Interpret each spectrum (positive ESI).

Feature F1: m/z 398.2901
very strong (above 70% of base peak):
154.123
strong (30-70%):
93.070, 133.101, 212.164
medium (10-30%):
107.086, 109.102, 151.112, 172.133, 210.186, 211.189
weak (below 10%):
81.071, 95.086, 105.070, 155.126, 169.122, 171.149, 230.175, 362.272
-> Ion C22H40NO5+, likely [M+H]+ of C22H39NO5; structure open. Confidence 0.87. Retention time: 8.4 min.
Peak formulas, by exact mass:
  m/z 81.071 C6H9+
  m/z 93.070 C7H9+
  m/z 95.086 C7H11+
  m/z 105.070 C8H9+
  m/z 107.086 C8H11+
  m/z 109.102 C8H13+
  m/z 133.101 C10H13+
  m/z 151.112 C10H15O+
  m/z 154.123 C9H16NO+
  m/z 169.122 C10H17O2+
  m/z 172.133 C9H18NO2+
  m/z 210.186 C13H24NO+ loss of C9H16O4
  m/z 212.164 C12H22NO2+ loss of C10H18O3

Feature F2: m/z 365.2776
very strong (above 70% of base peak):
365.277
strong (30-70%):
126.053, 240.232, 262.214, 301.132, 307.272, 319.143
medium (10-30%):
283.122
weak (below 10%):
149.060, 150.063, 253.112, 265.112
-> Tentative composition C19H38N2NaO3+. Retention time: 8.4 min.

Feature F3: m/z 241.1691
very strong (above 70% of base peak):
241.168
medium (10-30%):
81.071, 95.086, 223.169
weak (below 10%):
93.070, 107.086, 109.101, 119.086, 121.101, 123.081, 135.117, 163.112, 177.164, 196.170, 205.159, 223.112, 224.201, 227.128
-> By mass alone: 135.117 C10H15+, 121.101 C9H13+, 119.086 C9H11+, 109.101 C8H13+, 107.086 C8H11+, 95.086 C7H11+, 93.070 C7H9+, 81.071 C6H9+. Retention time: 8.4 min.

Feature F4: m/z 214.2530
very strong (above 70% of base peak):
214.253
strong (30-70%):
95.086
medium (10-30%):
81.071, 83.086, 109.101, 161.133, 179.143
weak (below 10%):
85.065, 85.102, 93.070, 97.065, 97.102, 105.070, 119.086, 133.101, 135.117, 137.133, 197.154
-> Tentative composition C14H32N+. Retention time: 8.4 min.

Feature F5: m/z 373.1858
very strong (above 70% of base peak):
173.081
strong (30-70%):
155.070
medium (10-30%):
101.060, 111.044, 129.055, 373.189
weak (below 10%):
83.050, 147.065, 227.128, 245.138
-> Ion C18H29O8+, likely [M+H]+ of C18H28O8; structure open. Confidence 0.87. Retention time: 8.5 min.
Ranked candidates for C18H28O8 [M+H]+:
  0.12 O=C1CCCCC(=O)OCCOC(=O)CCCCC(=O)OCCCCO1 (in silico)
  0.03 O=C1CCCCC(=O)OCCCCOC(=O)CCC(=O)OCCCCO1 (in silico)
  0.85 not listed
Peak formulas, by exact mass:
  m/z 83.050 C5H7O+
  m/z 101.060 C5H9O2+
  m/z 111.044 C6H7O2+
  m/z 129.055 C6H9O3+
  m/z 147.065 C6H11O4+
  m/z 155.070 C8H11O3+
  m/z 173.081 C8H13O4+
  m/z 373.189 C18H29O8+ (precursor)

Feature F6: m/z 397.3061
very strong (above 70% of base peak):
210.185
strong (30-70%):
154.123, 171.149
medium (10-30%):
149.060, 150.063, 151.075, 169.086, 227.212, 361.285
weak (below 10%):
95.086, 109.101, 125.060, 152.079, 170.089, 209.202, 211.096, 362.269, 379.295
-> Ion C22H41N2O4+, likely [M+H]+ of C22H40N2O4; structure open. Confidence 0.86. Retention time: 8.5 min.
Peak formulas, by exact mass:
  m/z 95.086 C7H11+
  m/z 109.101 C8H13+
  m/z 125.060 C7H9O2+
  m/z 149.060 C9H9O2+
  m/z 151.075 C9H11O2+
  m/z 154.123 C9H16NO+
  m/z 169.086 C9H13O3+
  m/z 171.149 C9H19N2O+
  m/z 209.202 C13H25N2+ loss of C9H16O4
  m/z 210.185 C13H24NO+ loss of C9H17NO3
  m/z 211.096 C11H15O4+ loss of C11H26N2
  m/z 227.212 C13H27N2O+ loss of C9H14O3
  m/z 361.285 C22H37N2O2+ loss of 2 H2O
  m/z 362.269 C22H36NO3+ loss of H2O + NH3

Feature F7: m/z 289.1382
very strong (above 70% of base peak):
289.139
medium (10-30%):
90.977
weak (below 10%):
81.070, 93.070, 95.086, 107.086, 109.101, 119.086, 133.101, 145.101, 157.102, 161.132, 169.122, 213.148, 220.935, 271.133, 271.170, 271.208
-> By mass alone: 157.102 C12H13+, 133.101 C10H13+, 119.086 C9H11+, 109.101 C8H13+, 107.086 C8H11+, 95.086 C7H11+, 93.070 C7H9+, 81.070 C6H9+. Retention time: 8.5 min.

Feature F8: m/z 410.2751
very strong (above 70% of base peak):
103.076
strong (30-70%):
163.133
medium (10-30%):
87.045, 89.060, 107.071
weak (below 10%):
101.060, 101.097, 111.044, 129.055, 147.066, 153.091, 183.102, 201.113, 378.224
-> Tentative composition C19H40NO8+. Confidence 0.60. Retention time: 8.5 min.
Peak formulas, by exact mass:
  m/z 87.045 C4H7O2+
  m/z 89.060 C4H9O2+
  m/z 101.060 C5H9O2+
  m/z 101.097 C6H13O+
  m/z 103.076 C5H11O2+
  m/z 107.071 C4H11O3+
  m/z 111.044 C6H7O2+
  m/z 129.055 C6H9O3+
  m/z 147.066 C6H11O4+
  m/z 153.091 C9H13O2+
  m/z 163.133 C8H19O3+
  m/z 183.102 C10H15O3+
  m/z 201.113 C10H17O4+

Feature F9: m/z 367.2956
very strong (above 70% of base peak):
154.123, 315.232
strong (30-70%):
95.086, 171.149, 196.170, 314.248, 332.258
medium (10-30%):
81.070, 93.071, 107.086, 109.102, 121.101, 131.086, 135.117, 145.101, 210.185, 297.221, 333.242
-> By mass alone: 171.149 C9H19N2O+, 145.101 C11H13+, 135.117 C10H15+, 131.086 C10H11+, 121.101 C9H13+, 109.102 C8H13+, 107.086 C8H11+, 95.086 C7H11+, 93.071 C7H9+, 81.070 C6H9+. Retention time: 8.5 min.

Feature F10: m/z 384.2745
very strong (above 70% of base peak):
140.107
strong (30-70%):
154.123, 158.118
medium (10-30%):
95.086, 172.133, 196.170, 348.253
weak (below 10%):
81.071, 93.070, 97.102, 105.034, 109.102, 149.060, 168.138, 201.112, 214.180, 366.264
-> Ion C21H38NO5+, likely [M+H]+ of C21H37NO5; structure open. Confidence 0.81. Retention time: 8.7 min.
Peak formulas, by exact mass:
  m/z 81.071 C6H9+
  m/z 93.070 C7H9+
  m/z 95.086 C7H11+
  m/z 97.102 C7H13+
  m/z 105.034 C7H5O+
  m/z 109.102 C8H13+
  m/z 140.107 C8H14NO+
  m/z 149.060 C9H9O2+
  m/z 154.123 C9H16NO+
  m/z 158.118 C8H16NO2+
  m/z 168.138 C10H18NO+
  m/z 172.133 C9H18NO2+
  m/z 196.170 C12H22NO+ loss of C9H16O4
  m/z 201.112 C10H17O4+ loss of C11H21NO
  m/z 366.264 C21H36NO4+ loss of H2O

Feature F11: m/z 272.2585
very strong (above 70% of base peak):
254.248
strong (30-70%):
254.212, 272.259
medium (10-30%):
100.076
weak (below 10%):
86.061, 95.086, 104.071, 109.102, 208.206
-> Ion C16H34NO2+, likely [M+H]+ of C16H33NO2; structure open. Confidence 0.84. Retention time: 8.8 min.
Peak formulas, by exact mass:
  m/z 86.061 C4H8NO+ loss of C12H26O
  m/z 95.086 C7H11+ loss of C9H23NO2
  m/z 100.076 C5H10NO+ loss of C11H24O
  m/z 104.071 C4H10NO2+ loss of C12H24
  m/z 109.102 C8H13+ loss of C8H21NO2
  m/z 208.206 C14H26N+ loss of C2H8O2
  m/z 254.248 C16H32NO+ loss of H2O
  m/z 272.259 C16H34NO2+ (precursor)

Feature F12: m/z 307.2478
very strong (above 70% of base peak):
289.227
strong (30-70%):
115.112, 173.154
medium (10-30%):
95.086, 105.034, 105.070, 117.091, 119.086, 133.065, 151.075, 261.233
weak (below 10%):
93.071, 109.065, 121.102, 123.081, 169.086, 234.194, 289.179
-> The ion is C16H35O5+. This scan alone may not settle the call. Retention time: 8.8 min.

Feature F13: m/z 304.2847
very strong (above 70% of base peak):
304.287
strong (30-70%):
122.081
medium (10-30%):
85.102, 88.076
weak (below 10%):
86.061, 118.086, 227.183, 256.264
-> Ion C17H38NO3+, likely [M+H]+ of C17H37NO3; structure open. Confidence 0.78. Retention time: 8.9 min.
Ranked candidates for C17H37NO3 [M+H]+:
  0.46 N,N-bis(2-hydroxyethyl)tridecan-1-amine oxide, CCCCCCCCCCCCC[N+]([O-])(CCO)CCO
  0.54 not listed
Peak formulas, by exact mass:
  m/z 85.102 C6H13+
  m/z 86.061 C4H8NO+
  m/z 88.076 C4H10NO+
  m/z 118.086 C5H12NO2+ loss of C12H26O
  m/z 122.081 C4H12NO3+ loss of C13H26
  m/z 256.264 C16H34NO+ loss of CH4O2
  m/z 304.287 C17H38NO3+ (precursor)

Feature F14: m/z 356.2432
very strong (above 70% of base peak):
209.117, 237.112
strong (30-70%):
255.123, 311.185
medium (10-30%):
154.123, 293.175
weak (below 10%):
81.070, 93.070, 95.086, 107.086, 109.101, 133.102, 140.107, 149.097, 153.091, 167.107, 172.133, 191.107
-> Tentative composition C19H34NO5+. Confidence 0.89. Retention time: 8.9 min.
Peak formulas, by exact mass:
  m/z 81.070 C6H9+
  m/z 93.070 C7H9+
  m/z 95.086 C7H11+
  m/z 107.086 C8H11+
  m/z 109.101 C8H13+
  m/z 133.102 C10H13+
  m/z 149.097 C10H13O+
  m/z 153.091 C9H13O2+
  m/z 154.123 C9H16NO+
  m/z 167.107 C10H15O2+ loss of C9H19NO3
  m/z 172.133 C9H18NO2+ loss of C10H16O3
  m/z 191.107 C12H15O2+ loss of C7H19NO3
  m/z 209.117 C12H17O3+ loss of C7H17NO2
  m/z 255.123 C13H19O5+ loss of C6H15N
  m/z 293.175 C17H25O4+ loss of C2H9NO

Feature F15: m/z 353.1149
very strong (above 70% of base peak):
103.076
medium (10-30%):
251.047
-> Ion C17H22O6P+, likely [M+H]+ of C17H21O6P; structure open. Confidence 0.73. Retention time: 8.9 min.
Ranked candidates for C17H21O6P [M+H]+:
  0.18 COCCOCCOP(=O)(Oc1ccccc1)Oc1ccccc1 (in silico)
  0.82 not listed
Peak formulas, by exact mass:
  m/z 103.076 C5H11O2+
  m/z 251.047 C12H12O4P+ loss of C5H10O2

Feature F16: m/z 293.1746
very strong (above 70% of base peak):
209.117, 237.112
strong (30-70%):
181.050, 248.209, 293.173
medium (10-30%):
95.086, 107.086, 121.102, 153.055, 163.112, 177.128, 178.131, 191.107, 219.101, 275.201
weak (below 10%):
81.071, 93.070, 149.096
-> The ion is C17H25O4+. Confidence 0.97. Retention time: 9.0 min.
Peak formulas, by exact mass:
  m/z 81.071 C6H9+
  m/z 93.070 C7H9+
  m/z 95.086 C7H11+ loss of C10H14O4
  m/z 107.086 C8H11+ loss of C9H14O4
  m/z 121.102 C9H13+ loss of C8H12O4
  m/z 149.096 C10H13O+ loss of C7H12O3
  m/z 153.055 C8H9O3+ loss of C9H16O
  m/z 163.112 C11H15O+ loss of C6H10O3
  m/z 177.128 C12H17O+ loss of C5H8O3
  m/z 181.050 C9H9O4+ loss of C8H16
  m/z 191.107 C12H15O2+ loss of C5H10O2
  m/z 209.117 C12H17O3+ loss of C5H8O
  m/z 293.173 C17H25O4+ (precursor)

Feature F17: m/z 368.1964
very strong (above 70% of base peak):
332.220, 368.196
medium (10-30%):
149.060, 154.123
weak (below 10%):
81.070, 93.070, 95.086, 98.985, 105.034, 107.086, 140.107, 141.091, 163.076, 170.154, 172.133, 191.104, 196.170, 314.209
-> Mass differences fit HCl to 332.220. By mass alone: 172.133 C9H18NO2+, 140.107 C8H14NO+, 107.086 C8H11+, 95.086 C7H11+, 93.070 C7H9+. Retention time: 9.0 min.

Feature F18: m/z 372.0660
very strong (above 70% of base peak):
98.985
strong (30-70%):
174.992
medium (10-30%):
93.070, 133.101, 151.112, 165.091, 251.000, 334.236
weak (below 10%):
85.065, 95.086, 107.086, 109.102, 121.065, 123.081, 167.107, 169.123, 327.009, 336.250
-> By mass alone: 169.123 C10H17O2+, 151.112 C10H15O+, 133.101 C10H13+, 123.081 C8H11O+, 121.065 C8H9O+, 109.102 C8H13+, 107.086 C8H11+, 95.086 C7H11+, 93.070 C7H9+. Retention time: 9.1 min.

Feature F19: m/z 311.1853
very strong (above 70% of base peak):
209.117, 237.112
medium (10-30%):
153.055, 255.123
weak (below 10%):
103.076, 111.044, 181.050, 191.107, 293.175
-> Ion C17H27O5+, likely [M+H]+ of C17H26O5; structure open. Confidence 0.83. Retention time: 9.1 min.
Peak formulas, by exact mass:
  m/z 103.076 C5H11O2+
  m/z 111.044 C6H7O2+
  m/z 153.055 C8H9O3+ loss of C9H18O2
  m/z 181.050 C9H9O4+ loss of C8H18O
  m/z 191.107 C12H15O2+ loss of C5H12O3
  m/z 209.117 C12H17O3+ loss of C5H10O2
  m/z 237.112 C13H17O4+ loss of C4H10O
  m/z 255.123 C13H19O5+ loss of C4H8

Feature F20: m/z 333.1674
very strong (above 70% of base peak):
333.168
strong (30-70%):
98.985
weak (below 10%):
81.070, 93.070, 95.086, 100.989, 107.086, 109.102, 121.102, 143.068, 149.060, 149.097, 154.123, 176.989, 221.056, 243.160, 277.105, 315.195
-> By mass alone: 149.097 C10H13O+, 109.102 C8H13+, 107.086 C8H11+, 93.070 C7H9+, 81.070 C6H9+. Retention time: 9.1 min.

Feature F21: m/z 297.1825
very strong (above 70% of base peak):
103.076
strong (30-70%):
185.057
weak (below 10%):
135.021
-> By mass alone: 103.076 C5H11O2+. Tentative formulas, best first: C13H30O5P+ (score 0.44, explains 95%). Retention time: 9.1 min.

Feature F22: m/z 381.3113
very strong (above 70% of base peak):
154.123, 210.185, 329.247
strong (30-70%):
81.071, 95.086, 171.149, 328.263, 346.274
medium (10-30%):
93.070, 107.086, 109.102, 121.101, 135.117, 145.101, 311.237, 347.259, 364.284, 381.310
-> Tentative composition C22H41N2O3+. Confidence 0.79. Retention time: 9.1 min.
Peak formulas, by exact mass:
  m/z 81.071 C6H9+
  m/z 93.070 C7H9+
  m/z 95.086 C7H11+
  m/z 107.086 C8H11+
  m/z 109.102 C8H13+
  m/z 121.101 C9H13+
  m/z 135.117 C10H15+
  m/z 145.101 C11H13+
  m/z 154.123 C9H16NO+
  m/z 171.149 C9H19N2O+
  m/z 210.185 C13H24NO+ loss of C9H17NO2
  m/z 346.274 C22H36NO2+ loss of H2O + NH3
  m/z 381.310 C22H41N2O3+ (precursor)

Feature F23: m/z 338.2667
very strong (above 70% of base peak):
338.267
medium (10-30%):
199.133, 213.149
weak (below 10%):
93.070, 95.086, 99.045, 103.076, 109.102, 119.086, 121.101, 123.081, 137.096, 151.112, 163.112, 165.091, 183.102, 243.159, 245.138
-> By mass alone: 137.096 C9H13O+, 123.081 C8H11O+, 121.101 C9H13+, 119.086 C9H11+, 109.102 C8H13+, 103.076 C5H11O2+, 99.045 C5H7O2+, 95.086 C7H11+, 93.070 C7H9+. Retention time: 9.2 min.

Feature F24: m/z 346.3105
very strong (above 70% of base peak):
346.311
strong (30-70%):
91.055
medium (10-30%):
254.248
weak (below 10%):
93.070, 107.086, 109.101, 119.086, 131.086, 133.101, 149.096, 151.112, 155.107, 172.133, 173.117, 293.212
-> Ion C23H40NO+, likely [M]+ of C23H40NO; structure open. Likely class: Benzene and substituted derivatives. Confidence 0.82. Retention time: 9.2 min.
Ranked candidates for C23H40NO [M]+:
  0.06 CC(=O)CCCCCCCCCCCC[N+](C)(C)Cc1ccccc1
  0.04 CCCCCCCCCCCC(=O)CC[N+](C)(C)Cc1ccccc1 (in silico)
  0.03 CCCCCCCCC(=O)CCCCC[N+](C)(C)Cc1ccccc1 (in silico)
  0.87 not listed
Peak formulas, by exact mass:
  m/z 91.055 C7H7+
  m/z 93.070 C7H9+
  m/z 107.086 C8H11+
  m/z 109.101 C8H13+
  m/z 119.086 C9H11+
  m/z 131.086 C10H11+
  m/z 133.101 C10H13+
  m/z 149.096 C10H13O+ loss of C13H27N
  m/z 151.112 C10H15O+ loss of C13H25N
  m/z 254.248 C16H32NO+ loss of C7H8
  m/z 346.311 C23H40NO+ (precursor)

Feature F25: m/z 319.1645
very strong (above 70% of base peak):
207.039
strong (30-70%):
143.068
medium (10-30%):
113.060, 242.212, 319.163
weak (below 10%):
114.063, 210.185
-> By mass alone: 113.060 C6H9O2+. Tentative formulas, best first: C13H29NaO5P+ (score 0.22, explains 66%). Retention time: 9.2 min.

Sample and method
MS platform: Q Exactive
Study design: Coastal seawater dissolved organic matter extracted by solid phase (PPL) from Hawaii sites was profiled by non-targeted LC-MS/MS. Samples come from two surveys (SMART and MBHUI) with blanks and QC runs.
This injection: run type: blank
Title: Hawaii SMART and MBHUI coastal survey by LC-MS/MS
Keywords: DOM, Hawaii, Non-targeted LC-MS/MS
